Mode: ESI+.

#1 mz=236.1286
{236.1285[1000] C13H18NO3+ (precursor),218.1189[52],138.0551[50] C7H8NO2+ (loss of C6H10O),126.0550[37] C6H8NO2+,176.1073[28] C11H14NO+ (loss of C2H4O2),146.0813[22] C6H12NO3+ (loss of C7H6),124.0758[21] C7H10NO+,144.0657[20] C6H10NO3+ (loss of C7H8),218.1538[19],88.0759[18] C4H10NO+,192.1018[17] C11H14NO2+ (loss of C2H4O),100.1121[16] C6H14N+,190.1230[15] C12H16NO+ (loss of CH2O2),132.1020[15] C6H14NO2+,204.0869[15],178.0884[14],218.0821[13],162.0914[13] C10H12NO+ (loss of C3H6O2),84.0445[13] C4H6NO+,190.0867[13] C11H12NO2+ (loss of C2H6O),168.0659[11] C8H10NO3+ (loss of C5H8),144.1017[11] C7H14NO2+ (loss of C6H4O)}
Result: The ion is C13H18NO3+. Estimated probability 0.99. RT 0.7 min.

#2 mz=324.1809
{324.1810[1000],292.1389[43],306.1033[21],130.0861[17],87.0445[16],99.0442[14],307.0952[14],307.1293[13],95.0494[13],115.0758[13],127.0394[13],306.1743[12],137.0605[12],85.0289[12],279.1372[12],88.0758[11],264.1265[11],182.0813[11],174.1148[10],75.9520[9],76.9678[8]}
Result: Ion formula probably C17H26NO5+. The call may need more than this one scan. RT 0.8 min.

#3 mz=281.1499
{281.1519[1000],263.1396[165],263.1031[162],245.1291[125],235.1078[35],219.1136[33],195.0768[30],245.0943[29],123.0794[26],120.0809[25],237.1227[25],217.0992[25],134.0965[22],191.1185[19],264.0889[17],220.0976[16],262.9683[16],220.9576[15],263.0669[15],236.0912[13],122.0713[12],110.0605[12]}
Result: Neutral losses: H2O to 263.1396, 2 H2O to 245.1291, C2H6O to 235.1078. Low-mass fragments fit 134.0965 C9H12N+, 122.0713 C6H8N3+, 120.0809 C8H10N+, 110.0605 C6H8NO+. RT 1.4 min.

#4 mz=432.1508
{397.1103[1000],379.1025[969] C18H19O9+ (loss of 2 H2O + NH3),351.1082[808] C17H19O8+ (loss of CH7NO3),333.0974[582] C17H17O7+ (loss of CH9NO4),305.1024[498] C16H17O6+,379.1408[431],369.1174[408] C17H21O9+ (loss of CH5NO2),361.1274[400],361.0926[388] C18H17O8+ (loss of H9NO3),287.0919[341] C16H15O5+,415.1176[334],315.0872[321] C17H15O6+,333.1333[320],323.1132[260] C16H19O7+,397.1507[256],243.1011[230] C15H15O3+,259.0964[229] C15H15O4+,315.1234[219],337.0923[214] C16H17O8+ (loss of C2H9NO3),414.1679[214],343.1186[204],291.0869[202] C15H15O6+}
Result: Likely formula C18H22O11 ([M+NH4]+, ion C18H26NO11+). Estimated probability 0.90. RT 2.7 min.

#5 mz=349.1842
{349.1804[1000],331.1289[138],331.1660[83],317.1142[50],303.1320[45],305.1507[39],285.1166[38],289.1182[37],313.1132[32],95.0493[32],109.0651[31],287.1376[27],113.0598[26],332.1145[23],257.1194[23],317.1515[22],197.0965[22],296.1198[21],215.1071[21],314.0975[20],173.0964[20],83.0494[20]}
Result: Low-mass fragments fit 113.0598 C6H9O2+, 109.0651 C7H9O+, 95.0493 C6H7O+, 83.0494 C5H7O+. RT 3.3 min.

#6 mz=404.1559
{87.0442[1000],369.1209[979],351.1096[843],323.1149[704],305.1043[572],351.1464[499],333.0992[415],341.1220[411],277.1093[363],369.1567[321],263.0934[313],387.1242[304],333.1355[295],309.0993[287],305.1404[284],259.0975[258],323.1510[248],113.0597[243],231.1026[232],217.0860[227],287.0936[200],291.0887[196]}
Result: Low-mass fragments fit 113.0597 C6H9O2+, 87.0442 C4H7O2+. RT 3.4 min.

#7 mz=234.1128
{234.1128[1000] C13H16NO3+ (precursor),216.1019[39] C13H14NO2+ (loss of H2O),216.1747[25],190.0860[23] C11H12NO2+ (loss of C2H4O),216.1376[22],199.0970[20],188.1429[19],206.1172[18] C12H16NO2+ (loss of CO),188.1062[18],216.0668[14],167.0704[12] C9H11O3+ (loss of C4H5N),210.0767[12],188.0696[11],153.0914[11] C9H13O2+ (loss of C4H3NO),181.0859[8] C10H13O3+ (loss of C3H3N),109.0650[8] C7H9O+,139.0756[8] C8H11O2+ (loss of C5H5NO),93.0699[8] C7H9+,91.0543[8] C7H7+,141.0547[8] C7H9O3+ (loss of C6H7N),83.0858[7] C6H11+,178.0864[7] C10H12NO2+ (loss of C3H4O)}
Result: Likely formula C13H15NO3 ([M+H]+, ion C13H16NO3+). Estimated probability 0.78. RT 3.5 min.
Candidates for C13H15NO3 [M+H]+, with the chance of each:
phyllantidine, O=C1C=C2C=CC3CC2(O1)C1CCCCN1O3 0.29
10-hydroxy-3,4,5,6,7,9-hexahydro-2H-acridine-1,8-dione, O=C1CCCC2=C1CC1=C(CCCC1=O)N2O 0.04
not listed 0.67

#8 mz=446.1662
{411.1249[1000],393.1137[947],365.1230[809] C18H21O8+ (loss of CH7NO3),347.1126[618] C18H19O7+ (loss of CH9NO4),375.1029[483],375.1482[448],393.1566[433],319.1175[426] C17H19O6+,383.1341[424] C18H23O9+ (loss of CH5NO2),329.1023[335] C18H17O6+,347.1501[335],429.1316[321],351.1082[310] C17H19O8+ (loss of C2H9NO3),329.1391[281],305.1023[280] C16H17O6+,301.1075[273] C17H17O5+,273.1130[264] C16H17O4+,333.0971[263] C17H17O7+,287.0919[250] C16H15O5+,337.1291[245] C17H21O7+,259.0966[240],95.0491[222] C6H7O+}
Result: Likely formula C19H24O11 ([M+NH4]+, ion C19H28NO11+). Estimated probability 0.90. RT 3.6 min.

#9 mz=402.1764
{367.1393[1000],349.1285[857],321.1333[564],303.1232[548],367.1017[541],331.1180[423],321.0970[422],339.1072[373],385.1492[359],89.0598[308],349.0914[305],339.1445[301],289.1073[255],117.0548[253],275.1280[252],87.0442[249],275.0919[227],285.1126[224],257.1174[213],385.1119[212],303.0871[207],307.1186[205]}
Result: Candidate ion formulas, none certain: C18H28NO9+ (score 0.88, explains 86%). If right, neutral C18H24O9, [M+NH4]+. Under C18H28NO9+: peaks explained: 385.1492 C18H25O9+, 367.1393 C18H23O8+, 349.1285 C18H21O7+, 339.1445 C17H23O7+, 339.1072 C16H19O8+, 331.1180 C18H19O6+, 321.1333 C17H21O6+, 321.0970 C16H17O7+, 307.1186 C16H19O6+, 303.1232 C17H19O5+, 303.0871 C16H15O6+, 289.1073 C16H17O5+, 285.1126 C17H17O4+, 275.1280 C16H19O4+, 275.0919 C15H15O5+, 257.1174 C16H17O3+, 117.0548 C5H9O3+, 89.0598 C4H9O2+, 87.0442 C4H7O2+. Neutral losses: NH3 to 385.1492, H2O + NH3 to 367.1393. RT 3.8 min.

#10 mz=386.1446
{351.1449[1000],351.1072[933] C17H19O8+ (loss of H2O + NH3),333.1339[858],305.1025[624] C16H17O6+ (loss of CH7NO3),323.1127[522] C16H19O7+ (loss of CH5NO2),369.1182[507] C17H21O9+ (loss of NH3),305.1388[500],369.1554[499],287.1281[468],333.0966[455] C17H17O7+ (loss of 2 H2O + NH3),87.0442[417] C4H7O2+,315.1234[366],323.1497[294],287.0920[288] C16H15O5+ (loss of CH9NO4),259.0968[283] C15H15O4+,277.1078[220] C15H17O5+,217.1222[216] C14H17O2+,245.1178[208] C15H17O3+,259.1337[208] C16H19O3+,368.1312[205],231.1018[200] C14H15O3+,241.1224[198] C16H17O2+}
Result: Likely formula C17H20O9 ([M+NH4]+, ion C17H24NO9+). Estimated probability 0.94. RT 3.8 min.

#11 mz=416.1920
{381.1171[1000],363.1447[867] C19H23O7+ (loss of 2 H2O + NH3),363.1066[678],335.1125[669] C17H19O7+ (loss of C2H11NO2),381.1558[641] C19H25O8+ (loss of H2O + NH3),317.1386[493] C18H21O5+ (loss of CH9NO4),399.1223[480],335.1494[471] C18H23O6+ (loss of CH7NO3),289.1071[447] C16H17O5+,353.1230[429] C17H21O8+ (loss of C2H9NO),345.1331[423] C19H21O6+ (loss of H9NO3),317.1017[385] C17H17O6+ (loss of C2H13NO3),99.0442[352] C5H7O2+,321.0969[305] C16H17O7+ (loss of C3H13NO2),299.1282[301] C18H19O4+,261.1121[276],271.1323[267] C17H19O3+,307.1180[263] C16H19O6+,275.0918[238],303.1226[225] C17H19O5+,243.1026[214],245.1178[205]}
Result: Likely formula C19H26O9 ([M+NH4]+, ion C19H30NO9+). Estimated probability 0.98. RT 3.9 min.

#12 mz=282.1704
{282.1722[1000] C15H24NO4+ (precursor),265.1449[623],264.1243[464],147.1171[311] C11H15+,236.1283[246] C13H18NO3+ (loss of C2H6O),183.1019[211] C10H15O3+ (loss of C5H9NO),100.0758[204] C5H10NO+,121.0650[190] C8H9O+,205.0861[180] C12H13O3+ (loss of C3H11NO),123.0806[176] C8H11O+,246.1130[172],204.1020[167] C12H14NO2+ (loss of C3H10O2),250.1073[161],222.1122[147] C12H16NO3+ (loss of C3H8O),140.1434[129] C9H18N+,264.1594[127] C15H22NO3+ (loss of H2O),127.0755[125] C7H11O2+,219.1385[122] C14H19O2+ (loss of CH5NO2),137.0837[119] C8H11NO+•,218.1199[112],247.0953[112],265.1076[112]}
Result: The ion is C15H24NO4+. Estimated probability 1.00. RT 4.5 min.

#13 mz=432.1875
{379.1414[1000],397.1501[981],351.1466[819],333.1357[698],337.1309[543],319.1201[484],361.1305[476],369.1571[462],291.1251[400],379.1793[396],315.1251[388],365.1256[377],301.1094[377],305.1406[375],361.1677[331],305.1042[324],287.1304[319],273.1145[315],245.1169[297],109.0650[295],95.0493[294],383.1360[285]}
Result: Ion formula probably C19H30NO10+. This ion alone may not settle the call. RT 4.6 min.

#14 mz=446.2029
{393.1571[1000],411.1721[1000],375.1447[764] C20H23O7+ (loss of H9NO3),365.1607[673] C19H25O7+ (loss of CH7NO3),347.1498[630] C19H23O6+ (loss of CH9NO4),365.1227[492] C18H21O8+ (loss of C2H11NO2),411.1253[473],329.1387[471] C19H21O5+,351.1455[462],333.1337[430] C18H21O6+,383.1297[404],393.1159[401],351.1080[393] C17H19O8+ (loss of C3H13NO2),315.1232[384] C18H19O5+,319.1184[380] C17H19O6+,273.1129[367],109.0648[345] C7H9O+,379.1415[342],167.0708[340] C9H11O3+,305.1394[325] C17H21O5+,287.1284[302] C17H19O4+,95.0492[301] C6H7O+}
Result: The ion is C20H32NO10+. Estimated probability 0.98. RT 4.7 min.

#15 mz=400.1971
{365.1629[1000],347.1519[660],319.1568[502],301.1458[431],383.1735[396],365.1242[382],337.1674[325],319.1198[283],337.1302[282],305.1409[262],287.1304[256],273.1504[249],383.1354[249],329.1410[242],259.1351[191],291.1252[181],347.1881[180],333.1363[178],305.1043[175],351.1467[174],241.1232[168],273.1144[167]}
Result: The ion is C19H30NO8+. This scan alone may not settle the call. RT 5.2 min.

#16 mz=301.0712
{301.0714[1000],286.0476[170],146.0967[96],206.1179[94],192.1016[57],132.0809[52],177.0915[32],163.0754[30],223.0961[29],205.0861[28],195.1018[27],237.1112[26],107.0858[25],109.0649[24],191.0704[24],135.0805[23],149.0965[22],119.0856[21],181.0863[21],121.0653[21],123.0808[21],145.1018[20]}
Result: Ion formula probably C16H13O6+. RT 5.2 min.

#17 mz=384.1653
{349.1656[1000],349.1279[958] C18H21O7+ (loss of H2O + NH3),367.1386[823] C18H23O8+ (loss of NH3),331.1548[663],303.1596[542],367.1768[522],321.1334[509] C17H21O6+ (loss of CH5NO2),303.1230[483] C17H19O5+ (loss of CH7NO3),331.1173[386] C18H19O6+ (loss of 2 H2O + NH3),285.1488[343],275.1283[281] C16H19O4+,321.1704[276],289.1439[257] C17H21O4+ (loss of CH5NO4),313.1442[256],243.1386[252] C16H19O2+,257.1181[246] C16H17O3+,289.1080[203] C16H17O5+ (loss of C2H9NO3),285.1125[193] C17H17O4+ (loss of CH9NO4),215.1073[189] C14H15O2+,271.1327[188] C17H19O3+,229.1230[184] C15H17O2+,257.1541[181] C17H21O2+}
Result: Likely formula C18H22O8 ([M+NH4]+, ion C18H26NO8+). Estimated probability 0.97. RT 5.3 min.

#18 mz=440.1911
{405.1520[1000],423.1639[594],359.1491[559] C20H23O6+ (loss of CH7NO3),387.1438[537] C21H23O7+ (loss of 2 H2O + NH3),387.1826[373],377.1601[367] C20H25O7+ (loss of CH5NO2),440.1862[351],341.1388[341] C20H21O5+ (loss of CH9NO4),345.1344[302] C19H21O6+ (loss of C2H9NO3),405.1946[276],341.1759[266],313.1442[234] C19H21O4+,369.1739[234],299.1282[211] C18H19O4+,327.1232[197] C19H19O5+,359.1875[189],297.1492[189] C19H21O3+,369.1317[188],331.1550[186] C19H23O5+,271.1339[184] C17H19O3+,363.1431[184] C19H23O7+ (loss of C2H7NO2),391.1397[164] C20H23O8+ (loss of CH7NO)}
Result: Likely formula C21H26O9 ([M+NH4]+, ion C21H30NO9+). Estimated probability 0.97. RT 5.4 min.

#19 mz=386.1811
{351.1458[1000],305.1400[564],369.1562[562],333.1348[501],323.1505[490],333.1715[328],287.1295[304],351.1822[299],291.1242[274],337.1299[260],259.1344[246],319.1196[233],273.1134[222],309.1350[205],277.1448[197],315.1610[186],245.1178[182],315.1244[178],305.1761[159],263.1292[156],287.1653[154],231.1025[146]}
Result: Likely formula C18H24O8 ([M+NH4]+, ion C18H28NO8+). RT 5.5 min.

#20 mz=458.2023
{423.1604[1000],405.1466[735],377.1599[725] C20H25O7+ (loss of CH7NO3),345.1335[503] C19H21O6+,405.1929[502],363.1440[495] C19H23O7+ (loss of C2H9NO3),359.1490[401] C20H23O6+ (loss of CH9NO4),133.0860[380] C6H13O3+,331.1548[372] C19H23O5+,387.1841[371],441.1746[368] C21H29O10+ (loss of NH3),299.1279[357] C18H19O4+,317.1388[345] C18H21O5+,391.1360[343],395.1688[339],109.0648[332] C7H9O+,201.1120[319] C10H17O4+,423.2081[314],373.1266[306],229.1225[301] C15H17O2+,285.1162[296],409.1458[291]}
Result: Likely formula C21H28O10 ([M+NH4]+, ion C21H32NO10+). Estimated probability 0.94. RT 5.9 min.

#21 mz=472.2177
{437.1829[1000],419.1670[953],141.0911[876] C8H13O2+,391.1797[619],401.1560[546],377.1624[530],359.1493[530] C20H23O6+,373.1660[510] C21H25O6+ (loss of CH9NO4),405.1570[465],331.1544[425] C19H23O5+,109.0649[367] C7H9O+,147.0809[356] C10H11O+,119.0853[354] C9H11+,387.1425[352],345.1700[350] C20H25O5+,355.1541[347] C21H23O5+,363.1443[346] C19H23O7+,409.1925[342],83.0494[339] C5H7O+,95.0493[334] C6H7O+,163.0756[322] C10H11O2+,123.0806[316] C8H11O+}
Result: Likely formula C22H30O10 ([M+NH4]+, ion C22H34NO10+). Estimated probability 0.95. RT 5.9 min.

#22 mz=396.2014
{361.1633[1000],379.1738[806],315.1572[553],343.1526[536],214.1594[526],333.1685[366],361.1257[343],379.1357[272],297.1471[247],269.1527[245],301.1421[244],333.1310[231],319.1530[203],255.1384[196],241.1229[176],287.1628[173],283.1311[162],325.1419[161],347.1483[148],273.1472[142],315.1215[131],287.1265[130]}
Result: Ion formula probably C20H30NO7+. This ion alone may not settle the call. RT 6.1 min.

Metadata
Source given for the study: environmental samples
Instrument: Q Exactive
Material: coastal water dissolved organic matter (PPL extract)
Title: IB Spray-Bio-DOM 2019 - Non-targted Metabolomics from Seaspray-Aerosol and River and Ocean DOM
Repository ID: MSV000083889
